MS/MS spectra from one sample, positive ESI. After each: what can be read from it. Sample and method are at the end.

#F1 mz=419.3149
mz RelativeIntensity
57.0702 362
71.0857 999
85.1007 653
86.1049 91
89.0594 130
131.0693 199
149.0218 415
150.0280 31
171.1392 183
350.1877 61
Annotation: Fragments with one fitting formula: 85.1007 C6H13+, 71.0857 C5H11+, 57.0702 C4H9+. RT = 11.9 min

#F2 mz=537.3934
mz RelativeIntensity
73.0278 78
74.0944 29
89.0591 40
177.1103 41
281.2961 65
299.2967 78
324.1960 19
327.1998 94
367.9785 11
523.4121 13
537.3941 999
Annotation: Ion formula probably C35H53O4+. A better scan would help confirm this. RT = 11.8 min

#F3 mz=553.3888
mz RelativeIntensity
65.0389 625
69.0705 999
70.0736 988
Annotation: Ion formula probably C30H58NaO5S+. A better scan would help confirm this. Estimated probability 0.69. RT = 11.8 min.
Candidates for C30H58O5S [M+Na]+, with the chance of each: Didodecyl 3,3'-sulphinylbispropionate, CCCCCCCCCCCCOC(=O)CC[S+]([O-])CCC(=O)OCCCCCCCCCCCC, p=24% | other, p=76%

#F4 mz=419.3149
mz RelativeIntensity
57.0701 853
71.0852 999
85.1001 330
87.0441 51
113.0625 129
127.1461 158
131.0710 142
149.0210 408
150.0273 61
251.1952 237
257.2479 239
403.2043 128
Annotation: C26H43O4+; most likely C26H42O4 as [M+H]+. No structure assigned. Likely class: Benzene and substituted derivatives. A better scan would help confirm this. Estimated probability 0.77. RT = 11.9 min.
Candidates for C26H42O4 [M+H]+, with the chance of each: Diisononyl phthalate, CC(C)CCCCCCOC(=O)c1ccccc1C(=O)OCCCCCCC(C)C, p=27% | Octyl decyl phthalate, CCCCCCCCCCOC(=O)c1ccccc1C(=O)OCCCCCCCC, p=4% | Dinonyl phthalate, CCCCCCCCCOC(=O)c1ccccc1C(=O)OCCCCCCCCC, p=3% | other, p=66%

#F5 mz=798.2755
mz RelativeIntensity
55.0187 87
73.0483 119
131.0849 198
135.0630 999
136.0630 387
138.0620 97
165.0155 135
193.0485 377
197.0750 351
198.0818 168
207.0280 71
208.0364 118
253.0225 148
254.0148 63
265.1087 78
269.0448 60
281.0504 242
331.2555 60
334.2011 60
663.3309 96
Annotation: Fragments with one fitting formula: 131.0849 C10H11+, 55.0187 C3H3O+. RT = 11.9 min

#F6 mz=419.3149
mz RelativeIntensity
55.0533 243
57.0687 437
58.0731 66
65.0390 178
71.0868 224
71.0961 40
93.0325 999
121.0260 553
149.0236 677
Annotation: C26H43O4+; most likely C26H42O4 as [M+H]+. No structure assigned. Likely class: Benzene and substituted derivatives. A better scan would help confirm this. Estimated probability 0.93. RT = 11.9 min.
Candidates for C26H42O4 [M+H]+, with the chance of each: Diisononyl phthalate, CC(C)CCCCCCOC(=O)c1ccccc1C(=O)OCCCCCCC(C)C, p=30% | Bis(3,5,5-trimethylhexyl) phthalate, CC(CCOC(=O)c1ccccc1C(=O)OCCC(C)CC(C)(C)C)CC(C)(C)C, p=6% | Octyl decyl phthalate, CCCCCCCCCCOC(=O)c1ccccc1C(=O)OCCCCCCCC, p=5% | Dinonyl phthalate, CCCCCCCCCOC(=O)c1ccccc1C(=O)OCCCCCCCCC, p=3% | CC(C)CCCCCCCOC(=O)c1ccccc1C(=O)OCCCCCC(C)C, p=3% | other, p=53%

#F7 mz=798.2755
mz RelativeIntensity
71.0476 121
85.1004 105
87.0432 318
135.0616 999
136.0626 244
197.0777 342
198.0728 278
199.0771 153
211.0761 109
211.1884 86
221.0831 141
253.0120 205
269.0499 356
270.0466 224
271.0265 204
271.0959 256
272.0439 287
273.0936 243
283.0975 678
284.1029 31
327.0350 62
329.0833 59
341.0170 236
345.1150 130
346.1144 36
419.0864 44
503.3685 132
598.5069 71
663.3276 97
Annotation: Fragments with one fitting formula: 87.0432 C4H7O2+, 85.1004 C6H13+. RT = 11.9 min

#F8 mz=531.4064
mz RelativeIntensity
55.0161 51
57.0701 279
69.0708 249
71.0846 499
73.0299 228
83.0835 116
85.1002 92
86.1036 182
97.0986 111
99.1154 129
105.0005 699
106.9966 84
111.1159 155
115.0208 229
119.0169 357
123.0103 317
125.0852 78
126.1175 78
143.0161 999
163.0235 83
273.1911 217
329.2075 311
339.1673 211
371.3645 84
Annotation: [M+H]+ of C30H58O5S; a weak lead is CCCCCCCCCCCCOC(=O)CCSCCC(=O)OCCCCCCC(O)CCCCC or something close to it. A better scan would help confirm this. Estimated probability 0.69. RT = 11.8 min.
Candidates for C30H58O5S [M+H]+, with the chance of each: Didodecyl 3,3'-sulphinylbispropionate, CCCCCCCCCCCCOC(=O)CC[S+]([O-])CCC(=O)OCCCCCCCCCCCC, p=17% | CCCCCCCCCCCCOC(=O)CCSCCC(=O)OCCCCCCC(O)CCCCC, p=8% | other, p=75%

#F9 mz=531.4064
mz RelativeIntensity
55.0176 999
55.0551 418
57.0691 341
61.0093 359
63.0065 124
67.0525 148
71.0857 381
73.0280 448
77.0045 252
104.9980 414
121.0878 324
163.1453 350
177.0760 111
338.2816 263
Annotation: [M+H]+ of C30H58O5S; probably Didodecyl 3,3'-sulphinylbispropionate, CCCCCCCCCCCCOC(=O)CC[S+]([O-])CCC(=O)OCCCCCCCCCCCC or a near isomer. Estimated probability 0.72. RT = 11.8 min.
Candidates for C30H58O5S [M+H]+, with the chance of each: Didodecyl 3,3'-sulphinylbispropionate, CCCCCCCCCCCCOC(=O)CC[S+]([O-])CCC(=O)OCCCCCCCCCCCC, p=72% | other, p=28%

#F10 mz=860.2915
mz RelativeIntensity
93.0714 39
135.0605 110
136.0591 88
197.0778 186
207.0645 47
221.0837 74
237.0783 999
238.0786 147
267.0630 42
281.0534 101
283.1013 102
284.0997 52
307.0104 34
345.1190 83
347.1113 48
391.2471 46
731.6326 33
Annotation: Ion formula probably C48H46NO14+. Estimated probability 0.57. RT = 11.9 min

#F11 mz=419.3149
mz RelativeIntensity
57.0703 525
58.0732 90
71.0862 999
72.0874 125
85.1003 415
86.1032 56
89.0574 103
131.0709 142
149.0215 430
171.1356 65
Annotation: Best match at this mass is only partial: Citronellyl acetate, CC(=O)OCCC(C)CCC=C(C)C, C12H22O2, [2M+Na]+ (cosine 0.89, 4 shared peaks). Fragments with one fitting formula: 85.1003 C6H13+, 71.0862 C5H11+, 57.0703 C4H9+. RT = 11.9 min

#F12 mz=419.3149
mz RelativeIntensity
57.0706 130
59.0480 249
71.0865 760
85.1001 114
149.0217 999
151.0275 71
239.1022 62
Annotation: The ion is C26H43O4+. A better scan would help confirm this. RT = 11.9 min

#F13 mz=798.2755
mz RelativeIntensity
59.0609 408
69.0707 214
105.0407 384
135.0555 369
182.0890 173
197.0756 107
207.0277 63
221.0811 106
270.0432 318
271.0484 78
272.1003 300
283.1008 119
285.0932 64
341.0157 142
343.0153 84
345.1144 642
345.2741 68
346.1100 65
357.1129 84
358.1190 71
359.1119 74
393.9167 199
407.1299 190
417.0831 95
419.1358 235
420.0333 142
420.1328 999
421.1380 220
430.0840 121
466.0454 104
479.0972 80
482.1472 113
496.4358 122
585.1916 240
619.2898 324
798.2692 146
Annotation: Fragments with one fitting formula: 69.0707 C5H9+, 59.0609 C2H7N2+. RT = 11.9 min

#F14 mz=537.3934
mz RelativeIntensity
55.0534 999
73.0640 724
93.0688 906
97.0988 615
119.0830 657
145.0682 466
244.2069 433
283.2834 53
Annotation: Ion formula probably C35H53O4+. A better scan would help confirm this. RT = 11.8 min

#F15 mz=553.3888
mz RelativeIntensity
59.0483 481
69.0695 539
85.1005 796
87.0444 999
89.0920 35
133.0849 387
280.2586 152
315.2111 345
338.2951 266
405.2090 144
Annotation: [M+Na]+ of C30H58O5S; a weak lead is Didodecyl 3,3'-sulphinylbispropionate, CCCCCCCCCCCCOC(=O)CC[S+]([O-])CCC(=O)OCCCCCCCCCCCC or something close to it. This ion alone may not settle the call. Estimated probability 0.66. RT = 11.8 min

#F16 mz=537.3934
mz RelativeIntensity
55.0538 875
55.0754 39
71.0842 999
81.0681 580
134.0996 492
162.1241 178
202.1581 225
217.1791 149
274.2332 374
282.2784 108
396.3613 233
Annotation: Ion formula probably C35H53O4+. RT = 11.8 min

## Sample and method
Mass spectrometer: 6545 Q-TOF LC/MS
Run details: run type: blank; method: Agilent 6545 Q-TOF LC/MS
Study: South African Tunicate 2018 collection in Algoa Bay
